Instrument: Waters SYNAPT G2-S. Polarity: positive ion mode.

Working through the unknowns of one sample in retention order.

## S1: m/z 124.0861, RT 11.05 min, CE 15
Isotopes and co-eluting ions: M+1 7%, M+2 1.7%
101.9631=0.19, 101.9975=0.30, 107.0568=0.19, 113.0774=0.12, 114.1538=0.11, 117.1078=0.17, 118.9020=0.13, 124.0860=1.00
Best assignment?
The ion is C6H10N3+. A better scan would help confirm this.

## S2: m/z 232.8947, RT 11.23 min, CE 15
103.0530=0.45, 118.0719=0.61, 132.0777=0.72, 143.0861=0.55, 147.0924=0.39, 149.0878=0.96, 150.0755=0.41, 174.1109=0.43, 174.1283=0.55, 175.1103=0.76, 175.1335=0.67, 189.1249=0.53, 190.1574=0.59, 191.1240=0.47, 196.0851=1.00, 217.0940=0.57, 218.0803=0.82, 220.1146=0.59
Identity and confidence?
Unknown. The spectrum may be mixed.

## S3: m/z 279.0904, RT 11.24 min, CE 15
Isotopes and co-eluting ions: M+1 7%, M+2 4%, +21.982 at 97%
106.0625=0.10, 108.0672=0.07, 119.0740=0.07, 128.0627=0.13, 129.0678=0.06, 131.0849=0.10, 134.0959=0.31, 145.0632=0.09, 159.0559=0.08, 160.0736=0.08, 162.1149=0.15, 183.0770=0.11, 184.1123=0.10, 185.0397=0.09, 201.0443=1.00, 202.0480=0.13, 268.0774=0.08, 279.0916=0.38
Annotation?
The ion is C18H16OP+. A better scan would help confirm this. Some main peaks are unassigned, so the spectrum may be mixed.

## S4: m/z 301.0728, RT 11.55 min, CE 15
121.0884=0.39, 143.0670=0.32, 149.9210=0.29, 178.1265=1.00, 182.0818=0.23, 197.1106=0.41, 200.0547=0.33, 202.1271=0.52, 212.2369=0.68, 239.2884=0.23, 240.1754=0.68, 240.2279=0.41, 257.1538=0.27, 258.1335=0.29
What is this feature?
Ion formula probably C18H15NaOP+. This ion alone may not settle the call. Some main peaks are unassigned, so the spectrum may be mixed. The spectrum may be mixed.

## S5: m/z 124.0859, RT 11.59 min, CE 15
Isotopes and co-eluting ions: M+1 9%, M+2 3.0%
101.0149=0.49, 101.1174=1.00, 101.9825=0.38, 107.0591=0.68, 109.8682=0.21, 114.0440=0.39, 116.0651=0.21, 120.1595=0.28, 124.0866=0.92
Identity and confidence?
Ion formula probably C6H10N3+. A better scan would help confirm this. Some main peaks are unassigned, so the spectrum may be mixed.

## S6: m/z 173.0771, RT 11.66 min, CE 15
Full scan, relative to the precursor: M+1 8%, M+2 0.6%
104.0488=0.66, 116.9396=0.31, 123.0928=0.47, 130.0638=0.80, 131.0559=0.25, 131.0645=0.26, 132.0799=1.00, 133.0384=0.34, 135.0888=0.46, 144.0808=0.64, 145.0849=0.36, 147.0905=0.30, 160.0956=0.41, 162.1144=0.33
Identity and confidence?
Small ions: 123.0928 C7H11N2+.

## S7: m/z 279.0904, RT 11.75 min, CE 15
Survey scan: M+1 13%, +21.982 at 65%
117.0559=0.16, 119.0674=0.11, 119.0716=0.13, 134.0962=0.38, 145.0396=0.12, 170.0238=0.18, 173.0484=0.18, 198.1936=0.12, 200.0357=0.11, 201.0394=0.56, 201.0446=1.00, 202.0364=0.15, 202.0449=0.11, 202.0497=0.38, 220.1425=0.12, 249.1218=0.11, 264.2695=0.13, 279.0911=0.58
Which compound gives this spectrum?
The ion is C18H16OP+. A better scan would help confirm this. Some main peaks are unassigned, so the spectrum may be mixed.

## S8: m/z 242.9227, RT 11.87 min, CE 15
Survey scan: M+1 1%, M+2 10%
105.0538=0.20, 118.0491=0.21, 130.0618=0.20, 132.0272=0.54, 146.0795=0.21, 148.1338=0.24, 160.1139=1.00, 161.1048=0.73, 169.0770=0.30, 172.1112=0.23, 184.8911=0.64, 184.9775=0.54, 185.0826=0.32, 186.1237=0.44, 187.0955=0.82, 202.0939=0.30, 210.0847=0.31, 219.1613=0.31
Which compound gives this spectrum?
Unassigned.

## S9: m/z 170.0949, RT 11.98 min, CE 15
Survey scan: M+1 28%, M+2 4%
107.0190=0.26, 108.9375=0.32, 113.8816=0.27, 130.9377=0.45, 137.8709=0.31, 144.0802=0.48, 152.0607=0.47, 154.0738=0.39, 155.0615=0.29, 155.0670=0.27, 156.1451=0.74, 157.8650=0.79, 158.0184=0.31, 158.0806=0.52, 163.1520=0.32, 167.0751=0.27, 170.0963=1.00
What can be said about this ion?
Ion formula probably C12H12N+. A better scan would help confirm this. Some main peaks are unassigned, so the spectrum may be mixed.

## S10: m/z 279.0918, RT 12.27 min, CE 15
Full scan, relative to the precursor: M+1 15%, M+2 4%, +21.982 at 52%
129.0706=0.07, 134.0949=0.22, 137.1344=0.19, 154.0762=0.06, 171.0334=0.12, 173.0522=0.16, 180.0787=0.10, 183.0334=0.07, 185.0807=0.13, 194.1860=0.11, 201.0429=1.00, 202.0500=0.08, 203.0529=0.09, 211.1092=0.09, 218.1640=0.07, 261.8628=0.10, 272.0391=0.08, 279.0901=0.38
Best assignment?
The ion is C18H16OP+. Some main peaks are unassigned, so the spectrum may be mixed.

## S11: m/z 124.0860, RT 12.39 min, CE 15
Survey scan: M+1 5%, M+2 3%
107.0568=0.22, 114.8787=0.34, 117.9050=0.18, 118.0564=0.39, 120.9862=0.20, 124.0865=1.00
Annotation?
Ion formula probably C6H10N3+. A better scan would help confirm this.

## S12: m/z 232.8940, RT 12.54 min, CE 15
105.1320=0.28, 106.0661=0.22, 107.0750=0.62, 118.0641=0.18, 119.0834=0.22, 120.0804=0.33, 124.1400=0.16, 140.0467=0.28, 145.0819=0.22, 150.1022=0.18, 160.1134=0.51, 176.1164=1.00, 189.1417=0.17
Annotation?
No confident match or formula. The spectrum may be mixed.

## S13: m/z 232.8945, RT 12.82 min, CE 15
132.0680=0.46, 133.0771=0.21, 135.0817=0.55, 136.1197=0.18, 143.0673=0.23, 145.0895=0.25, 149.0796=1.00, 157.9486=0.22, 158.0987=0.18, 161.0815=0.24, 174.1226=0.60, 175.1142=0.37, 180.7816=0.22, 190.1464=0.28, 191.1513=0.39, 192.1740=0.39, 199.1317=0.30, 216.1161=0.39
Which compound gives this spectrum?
No annotation. The spectrum may be mixed.

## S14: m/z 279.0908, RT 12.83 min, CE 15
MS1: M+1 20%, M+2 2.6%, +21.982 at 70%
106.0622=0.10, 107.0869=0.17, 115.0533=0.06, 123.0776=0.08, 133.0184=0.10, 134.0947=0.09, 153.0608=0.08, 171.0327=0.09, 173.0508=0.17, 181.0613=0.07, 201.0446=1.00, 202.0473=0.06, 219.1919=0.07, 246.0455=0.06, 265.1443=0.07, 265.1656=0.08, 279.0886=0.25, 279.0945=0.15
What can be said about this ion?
Ion formula probably C18H16OP+.

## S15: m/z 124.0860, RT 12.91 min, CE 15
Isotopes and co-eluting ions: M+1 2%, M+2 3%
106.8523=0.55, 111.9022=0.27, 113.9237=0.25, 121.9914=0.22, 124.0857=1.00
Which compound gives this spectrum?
Ion formula probably C6H10N3+. A better scan would help confirm this.
